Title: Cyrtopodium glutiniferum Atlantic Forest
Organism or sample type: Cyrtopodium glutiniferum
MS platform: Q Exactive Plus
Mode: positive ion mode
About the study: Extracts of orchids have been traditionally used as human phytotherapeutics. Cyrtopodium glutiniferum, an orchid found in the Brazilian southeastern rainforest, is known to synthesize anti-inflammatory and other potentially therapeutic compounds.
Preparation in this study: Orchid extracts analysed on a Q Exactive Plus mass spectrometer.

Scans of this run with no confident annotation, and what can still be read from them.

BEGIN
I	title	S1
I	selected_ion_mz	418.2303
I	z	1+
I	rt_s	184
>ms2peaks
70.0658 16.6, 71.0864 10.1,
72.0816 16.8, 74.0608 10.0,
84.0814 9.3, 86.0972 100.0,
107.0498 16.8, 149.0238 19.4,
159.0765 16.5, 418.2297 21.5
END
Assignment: Ion formula probably C17H32N5O7+.
Assigned peaks: 418.2297 C17H32N5O7+ (precursor) | 159.0765 C6H11N2O3+ | 149.0238 C8H5O3+ | 107.0498 C7H7O+ | 86.0972 C5H12N+ | 84.0814 C5H10N+ | 74.0608 C3H8NO+ | 72.0816 C4H10N+ | 71.0864 C5H11+ | 70.0658 C4H8N+

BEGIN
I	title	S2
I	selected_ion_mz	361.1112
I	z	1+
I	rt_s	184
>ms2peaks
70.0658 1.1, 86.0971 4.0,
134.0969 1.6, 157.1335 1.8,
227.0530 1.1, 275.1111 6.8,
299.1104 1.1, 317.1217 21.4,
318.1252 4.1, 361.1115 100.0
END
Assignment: Neutral losses: CO2 to 317.1217, C3H2O3 to 275.1111. By mass alone: 134.0969 C9H12N+, 86.0971 C5H12N+, 70.0658 C4H8N+. Commonly read as 86.0971 (leucine or isoleucine immonium), though other structures fit. Formula: undetermined. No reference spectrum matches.

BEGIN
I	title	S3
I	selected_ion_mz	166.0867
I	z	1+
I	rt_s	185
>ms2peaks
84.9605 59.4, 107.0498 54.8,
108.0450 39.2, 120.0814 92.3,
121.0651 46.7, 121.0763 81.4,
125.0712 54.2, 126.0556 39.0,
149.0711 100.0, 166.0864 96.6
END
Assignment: Ion formula C9H12NO2+; adduct and structure open.
Assigned peaks: 166.0864 C9H12NO2+ (precursor) | 126.0556 C6H8NO2+ | 121.0651 C8H9O+ | 120.0814 C8H10N+ | 108.0450 C6H6NO+ | 107.0498 C7H7O+

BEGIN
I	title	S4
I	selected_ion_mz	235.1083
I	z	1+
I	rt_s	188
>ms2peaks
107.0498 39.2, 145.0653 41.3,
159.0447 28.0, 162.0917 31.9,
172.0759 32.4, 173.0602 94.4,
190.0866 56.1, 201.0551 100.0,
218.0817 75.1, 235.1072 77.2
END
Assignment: Neutral losses: NH3 to 218.0817, CH3NO to 190.0866. Formula candidates: C12H15N2O3+ 0.94. Top candidate: [M+H]+ of C12H14N2O3. Assuming C12H15N2O3+: peaks explained: 218.0817 C12H12NO3+, 190.0866 C11H12NO2+, 173.0602 C11H9O2+, 172.0759 C11H10NO+, 162.0917 C10H12NO+, 159.0447 C10H7O2+, 145.0653 C10H9O+, 107.0498 C7H7O+. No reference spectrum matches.

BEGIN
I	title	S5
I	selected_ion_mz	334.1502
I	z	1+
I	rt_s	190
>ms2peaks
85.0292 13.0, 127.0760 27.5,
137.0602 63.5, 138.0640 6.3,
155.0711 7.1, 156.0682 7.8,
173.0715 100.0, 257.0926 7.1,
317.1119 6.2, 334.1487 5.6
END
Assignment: Ion C14H24NO8+, likely [M+NH4]+ of C14H20O8; structure open.
Assigned peaks: 334.1487 C14H24NO8+ (precursor) | 155.0711 C8H11O3+ | 137.0602 C8H9O2+ | 127.0760 C7H11O2+ | 85.0292 C4H5O2+

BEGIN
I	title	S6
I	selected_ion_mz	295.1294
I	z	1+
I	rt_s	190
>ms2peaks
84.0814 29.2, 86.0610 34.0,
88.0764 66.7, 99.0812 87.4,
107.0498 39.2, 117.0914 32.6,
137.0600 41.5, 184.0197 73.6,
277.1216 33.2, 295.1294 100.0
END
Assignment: Ion formula probably C14H19N2O5+.
Assigned peaks: 295.1294 C14H19N2O5+ (precursor) | 137.0600 C8H9O2+ | 117.0914 C6H13O2+ | 107.0498 C7H7O+ | 99.0812 C6H11O+ | 88.0764 C4H10NO+ | 86.0610 C4H8NO+ | 84.0814 C5H10N+

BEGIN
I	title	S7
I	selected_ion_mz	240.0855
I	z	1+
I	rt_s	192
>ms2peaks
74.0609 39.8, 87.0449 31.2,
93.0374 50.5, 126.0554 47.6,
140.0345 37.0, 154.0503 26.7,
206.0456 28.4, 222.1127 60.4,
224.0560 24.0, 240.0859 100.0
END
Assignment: By mass alone: 154.0503 C7H8NO3+, 126.0554 C6H8NO2+, 87.0449 C4H7O2+, 74.0609 C3H8NO+. Formula: undetermined. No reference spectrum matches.

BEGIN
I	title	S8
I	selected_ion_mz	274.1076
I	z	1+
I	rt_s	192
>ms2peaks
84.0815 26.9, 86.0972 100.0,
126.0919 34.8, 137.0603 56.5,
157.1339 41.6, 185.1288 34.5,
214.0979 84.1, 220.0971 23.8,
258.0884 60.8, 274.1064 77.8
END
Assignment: By mass alone: 157.1339 C8H17N2O+, 126.0919 C7H12NO+, 86.0972 C5H12N+, 84.0815 C5H10N+. Commonly read as 86.0972 (leucine or isoleucine immonium), 84.0815 (lysine or pipecolate immonium), though other structures fit. Formula: undetermined. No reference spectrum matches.

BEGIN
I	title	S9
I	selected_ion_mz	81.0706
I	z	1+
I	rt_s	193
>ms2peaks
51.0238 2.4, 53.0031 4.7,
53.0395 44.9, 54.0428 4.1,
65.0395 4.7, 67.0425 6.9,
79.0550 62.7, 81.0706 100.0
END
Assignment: Neutral losses: C2H4 to 53.0395. By mass alone: 79.0550 C6H7+. Formula: undetermined. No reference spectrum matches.

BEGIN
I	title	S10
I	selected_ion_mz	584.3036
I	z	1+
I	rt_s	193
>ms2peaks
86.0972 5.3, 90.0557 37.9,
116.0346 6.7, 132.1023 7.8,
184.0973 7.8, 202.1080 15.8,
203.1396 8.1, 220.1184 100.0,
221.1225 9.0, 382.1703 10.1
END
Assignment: By mass alone: 132.1023 C6H14NO2+, 116.0346 C4H6NO3+, 90.0557 C3H8NO2+, 86.0972 C5H12N+. Formula: undetermined. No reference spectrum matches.

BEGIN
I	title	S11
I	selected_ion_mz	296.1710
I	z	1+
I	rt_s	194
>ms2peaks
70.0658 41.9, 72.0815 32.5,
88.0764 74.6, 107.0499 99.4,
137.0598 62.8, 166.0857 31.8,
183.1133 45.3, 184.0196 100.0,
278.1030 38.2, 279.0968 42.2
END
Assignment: By mass alone: 88.0764 C4H10NO+, 72.0815 C4H10N+, 70.0658 C4H8N+. Commonly read as 70.0658 (proline immonium), though other structures fit. Formula: undetermined. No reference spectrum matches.

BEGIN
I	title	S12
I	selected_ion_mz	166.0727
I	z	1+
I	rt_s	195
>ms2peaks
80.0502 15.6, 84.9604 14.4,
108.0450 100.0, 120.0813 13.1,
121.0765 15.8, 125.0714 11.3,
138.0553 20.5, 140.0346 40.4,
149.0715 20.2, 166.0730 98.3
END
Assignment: Ion C6H8N5O+, likely [M+H]+ of C6H7N5O; structure open.

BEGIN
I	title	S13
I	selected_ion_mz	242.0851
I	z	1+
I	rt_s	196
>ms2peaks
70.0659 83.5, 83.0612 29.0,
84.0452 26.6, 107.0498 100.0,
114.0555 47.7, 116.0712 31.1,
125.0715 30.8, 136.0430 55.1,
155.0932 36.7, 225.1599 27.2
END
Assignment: Formula candidates: C11H16NO3S+ 0.54. Top candidate: [M+H]+ of C11H15NO3S. Assuming C11H16NO3S+: assigned ions: 136.0430 C4H10NO2S+, 116.0712 C5H10NO2+, 114.0555 C5H8NO2+, 107.0498 C7H7O+, 84.0452 C4H6NO+, 70.0659 C4H8N+. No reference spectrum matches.

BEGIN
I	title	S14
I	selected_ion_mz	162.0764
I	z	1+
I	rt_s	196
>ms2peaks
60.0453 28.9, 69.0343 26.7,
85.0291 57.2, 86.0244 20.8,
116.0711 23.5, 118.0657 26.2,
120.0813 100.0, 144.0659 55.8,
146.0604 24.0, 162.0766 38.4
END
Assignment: Ion formula C6H12NO4+; adduct and structure open.
Assigned peaks: 162.0766 C6H12NO4+ (precursor) | 144.0659 C6H10NO3+ | 116.0711 C5H10NO2+ | 86.0244 C3H4NO2+ | 85.0291 C4H5O2+ | 69.0343 C4H5O+ | 60.0453 C2H6NO+
Candidates, with the chance of each: 2-amino-3,4,5,6-tetrahydroxyhexanal, NC(C=O)C(O)C(O)C(O)CO as [M+H-H2O]+, p=11% | Glucosamine, NC1C(O)OC(CO)C(O)C1O as [M+H-H2O]+, p=5% | 3-amino-2,3-dideoxy-scyllo-inosose, NC1CC(=O)C(O)C(O)C1O as [M+H]+, p=3% | none of these, p=81%

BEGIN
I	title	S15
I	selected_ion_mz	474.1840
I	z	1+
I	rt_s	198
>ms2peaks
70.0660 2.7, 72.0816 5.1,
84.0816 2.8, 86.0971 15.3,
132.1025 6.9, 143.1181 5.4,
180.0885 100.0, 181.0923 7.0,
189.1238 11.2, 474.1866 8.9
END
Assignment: By mass alone: 132.1025 C6H14NO2+, 86.0971 C5H12N+, 72.0816 C4H10N+. Commonly read as 86.0971 (leucine or isoleucine immonium), though other structures fit. Formula: undetermined. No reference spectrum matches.

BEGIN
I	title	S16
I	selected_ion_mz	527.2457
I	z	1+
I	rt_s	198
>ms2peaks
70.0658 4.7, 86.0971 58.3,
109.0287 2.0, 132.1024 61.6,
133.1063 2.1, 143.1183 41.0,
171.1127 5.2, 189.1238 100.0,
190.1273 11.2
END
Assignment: By mass alone: 143.1183 C7H15N2O+, 132.1024 C6H14NO2+, 86.0971 C5H12N+. Commonly read as 86.0971 (leucine or isoleucine immonium), though other structures fit. Formula: undetermined. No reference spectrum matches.

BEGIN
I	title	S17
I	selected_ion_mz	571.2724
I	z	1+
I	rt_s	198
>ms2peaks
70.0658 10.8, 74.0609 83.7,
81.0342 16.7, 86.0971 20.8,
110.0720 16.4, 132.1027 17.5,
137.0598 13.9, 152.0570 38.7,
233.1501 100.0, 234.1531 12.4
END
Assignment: By mass alone: 132.1027 C6H14NO2+, 110.0720 C5H8N3+, 86.0971 C5H12N+, 81.0342 C5H5O+, 74.0609 C3H8NO+, 70.0658 C4H8N+. Commonly read as 110.0720 (histidine immonium), 86.0971 (leucine or isoleucine immonium), though other structures fit. Formula: undetermined. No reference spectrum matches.

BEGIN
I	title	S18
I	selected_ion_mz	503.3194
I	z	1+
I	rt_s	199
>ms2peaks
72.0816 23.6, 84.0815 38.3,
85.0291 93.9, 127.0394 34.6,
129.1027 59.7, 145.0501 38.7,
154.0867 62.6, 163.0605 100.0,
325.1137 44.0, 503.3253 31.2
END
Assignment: By mass alone: 154.0867 C8H12NO2+, 145.0501 C6H9O4+, 129.1027 C6H13N2O+, 127.0394 C6H7O3+, 85.0291 C4H5O2+, 84.0815 C5H10N+, 72.0816 C4H10N+. Commonly read as 84.0815 (lysine or pipecolate immonium), though other structures fit. Formula: undetermined. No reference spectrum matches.

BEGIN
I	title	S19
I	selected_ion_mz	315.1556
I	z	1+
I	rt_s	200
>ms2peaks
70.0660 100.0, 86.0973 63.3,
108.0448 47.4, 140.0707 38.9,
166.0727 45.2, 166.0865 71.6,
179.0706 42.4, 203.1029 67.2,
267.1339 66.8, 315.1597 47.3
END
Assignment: Ion formula probably C14H23N2O6+.
Assigned peaks: 315.1597 C14H23N2O6+ (precursor) | 203.1029 C8H15N2O4+ | 179.0706 C10H11O3+ | 166.0865 C9H12NO2+ | 166.0727 C5H12NO5+ | 140.0707 C7H10NO2+ | 108.0448 C6H6NO+ | 86.0973 C5H12N+ | 70.0660 C4H8N+

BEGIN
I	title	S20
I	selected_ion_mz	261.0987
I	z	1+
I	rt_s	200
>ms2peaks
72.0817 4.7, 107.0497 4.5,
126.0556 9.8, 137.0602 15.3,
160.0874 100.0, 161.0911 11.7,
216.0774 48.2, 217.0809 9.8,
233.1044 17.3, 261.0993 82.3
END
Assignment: Ion C12H13N4O3+, likely [M+H]+ of C12H12N4O3; structure open.
Assigned peaks: 261.0993 C12H13N4O3+ (precursor) | 233.1044 C11H13N4O2+ | 216.0774 C11H10N3O2+ | 160.0874 C9H10N3+ | 137.0602 C8H9O2+ | 126.0556 C6H8NO2+ | 107.0497 C7H7O+

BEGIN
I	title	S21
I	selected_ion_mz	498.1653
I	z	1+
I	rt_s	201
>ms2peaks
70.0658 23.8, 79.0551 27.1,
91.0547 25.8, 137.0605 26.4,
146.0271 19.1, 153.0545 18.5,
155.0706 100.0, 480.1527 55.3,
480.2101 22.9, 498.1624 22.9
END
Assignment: By mass alone: 155.0706 C8H11O3+, 137.0605 C8H9O2+, 91.0547 C7H7+, 79.0551 C6H7+, 70.0658 C4H8N+. Commonly read as 91.0547 (benzyl or tropylium), 70.0658 (proline immonium), though other structures fit. Formula: undetermined. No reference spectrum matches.

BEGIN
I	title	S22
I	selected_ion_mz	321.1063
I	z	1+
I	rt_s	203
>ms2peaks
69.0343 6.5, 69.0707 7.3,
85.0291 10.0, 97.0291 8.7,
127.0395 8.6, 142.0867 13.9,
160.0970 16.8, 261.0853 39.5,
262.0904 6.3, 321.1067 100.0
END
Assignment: Neutral losses: C2H4O2 to 261.0853. By mass alone: 142.0867 C7H12NO2+, 127.0395 C6H7O3+, 97.0291 C5H5O2+, 85.0291 C4H5O2+, 69.0707 C5H9+, 69.0343 C4H5O+. Formula: undetermined. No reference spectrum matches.

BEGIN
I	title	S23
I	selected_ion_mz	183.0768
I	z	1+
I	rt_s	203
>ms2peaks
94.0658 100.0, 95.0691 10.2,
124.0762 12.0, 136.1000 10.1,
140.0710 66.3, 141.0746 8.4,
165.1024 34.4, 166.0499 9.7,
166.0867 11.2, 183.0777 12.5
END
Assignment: Ion C8H11N2O3+, likely [M+H]+ of C8H10N2O3; structure open.
Assigned peaks: 183.0777 C8H11N2O3+ (precursor) | 166.0499 C8H8NO3+ | 140.0710 C7H10NO2+ | 124.0762 C7H10NO+ | 94.0658 C6H8N+

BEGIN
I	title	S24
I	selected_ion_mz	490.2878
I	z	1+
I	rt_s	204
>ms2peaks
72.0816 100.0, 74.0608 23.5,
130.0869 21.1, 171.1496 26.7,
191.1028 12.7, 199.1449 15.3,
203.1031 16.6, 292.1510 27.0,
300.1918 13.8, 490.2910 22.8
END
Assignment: By mass alone: 130.0869 C6H12NO2+, 74.0608 C3H8NO+, 72.0816 C4H10N+. Formula: undetermined. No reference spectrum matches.

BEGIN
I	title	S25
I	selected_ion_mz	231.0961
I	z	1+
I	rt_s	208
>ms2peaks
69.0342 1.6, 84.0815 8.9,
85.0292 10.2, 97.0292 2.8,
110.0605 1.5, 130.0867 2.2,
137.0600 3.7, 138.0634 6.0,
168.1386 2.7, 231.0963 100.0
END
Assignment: Ion formula C12H12N3O2+; adduct and structure open. What was isolated is the M+1 isotope of that ion.

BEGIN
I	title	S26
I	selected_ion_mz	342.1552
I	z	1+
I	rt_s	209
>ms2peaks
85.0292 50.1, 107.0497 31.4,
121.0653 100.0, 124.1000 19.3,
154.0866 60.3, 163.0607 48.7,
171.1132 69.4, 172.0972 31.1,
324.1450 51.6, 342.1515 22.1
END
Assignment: Ion C16H24NO7+, likely [M+H]+ of C16H23NO7; structure open.
Assigned peaks: 324.1450 C16H22NO6+ | 172.0972 C8H14NO3+ | 163.0607 C6H11O5+ | 154.0866 C8H12NO2+ | 121.0653 C8H9O+ | 107.0497 C7H7O+ | 85.0292 C4H5O2+

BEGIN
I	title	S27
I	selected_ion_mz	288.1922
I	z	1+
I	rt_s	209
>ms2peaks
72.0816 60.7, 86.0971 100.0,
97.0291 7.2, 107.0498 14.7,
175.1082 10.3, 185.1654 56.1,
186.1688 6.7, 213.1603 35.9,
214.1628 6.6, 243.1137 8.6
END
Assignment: [M+H]+ of C13H25N3O4; a weak lead is Ile-Val-Gly, CCC(C)C(N)C(=O)NC(C(=O)NCC(=O)O)C(C)C or something close to it.
Assigned peaks: 213.1603 C11H21N2O2+ | 185.1654 C10H21N2O+ | 175.1082 C7H15N2O3+ | 107.0498 C7H7O+ | 97.0291 C5H5O2+ | 86.0971 C5H12N+ | 72.0816 C4H10N+
Candidates for C13H25N3O4 [M+H]+, with the chance of each: Ile-Val-Gly, CCC(C)C(N)C(=O)NC(C(=O)NCC(=O)O)C(C)C, p=43% | Val-Ile-Gly, CCC(C)C(NC(=O)C(N)C(C)C)C(=O)NCC(=O)O, p=4% | none of these, p=53%

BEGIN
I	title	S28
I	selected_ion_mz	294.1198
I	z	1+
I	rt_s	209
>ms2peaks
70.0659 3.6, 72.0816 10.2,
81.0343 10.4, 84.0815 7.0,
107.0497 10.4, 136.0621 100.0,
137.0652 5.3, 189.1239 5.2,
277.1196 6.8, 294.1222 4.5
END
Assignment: By mass alone: 136.0621 C5H6N5+, 84.0815 C5H10N+, 81.0343 C5H5O+, 72.0816 C4H10N+. Commonly read as 136.0621 (protonated adenine), though other structures fit. Formula candidates: C12H16N5O4+ 0.39. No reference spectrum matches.

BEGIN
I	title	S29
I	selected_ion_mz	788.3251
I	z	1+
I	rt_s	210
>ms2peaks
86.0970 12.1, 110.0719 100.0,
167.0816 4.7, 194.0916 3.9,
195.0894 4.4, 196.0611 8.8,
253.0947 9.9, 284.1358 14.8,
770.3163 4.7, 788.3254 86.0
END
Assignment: By mass alone: 110.0719 C5H8N3+, 86.0970 C5H12N+. Commonly read as 110.0719 (histidine immonium), though other structures fit. Formula: undetermined. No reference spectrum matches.

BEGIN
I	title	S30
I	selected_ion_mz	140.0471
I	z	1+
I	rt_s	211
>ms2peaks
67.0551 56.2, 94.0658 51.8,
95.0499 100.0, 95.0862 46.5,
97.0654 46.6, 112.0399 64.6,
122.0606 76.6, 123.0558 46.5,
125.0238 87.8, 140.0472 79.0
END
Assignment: By mass alone: 125.0238 C6H5O3+, 112.0399 C5H6NO2+, 95.0499 C6H7O+, 67.0551 C5H7+. Formula: undetermined. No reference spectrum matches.
